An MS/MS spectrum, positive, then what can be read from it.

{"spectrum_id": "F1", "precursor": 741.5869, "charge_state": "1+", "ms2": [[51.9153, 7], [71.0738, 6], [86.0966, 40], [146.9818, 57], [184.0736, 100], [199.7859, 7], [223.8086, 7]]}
Candidate ion formulas, none certain: C40H83N2NaO6P+ (score 0.56, explains 70%). Top candidate: [M+Na]+ of C40H83N2O6P. Under C40H83N2NaO6P+: fragment formulas: 146.9818 C2H5NaO4P+, 86.0966 C5H12N+. Retention time: 500 s.

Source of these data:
Organism or sample type: Homo sapiens
Instrument: Q Exactive
This injection: material: stool; method: C18 reverse phase, positive mode, Q Exactive; treatment: baseline (normal sleep); time: visit 1; extract: ethanol-water (9:1)
Data set: ONR Primary - Stool
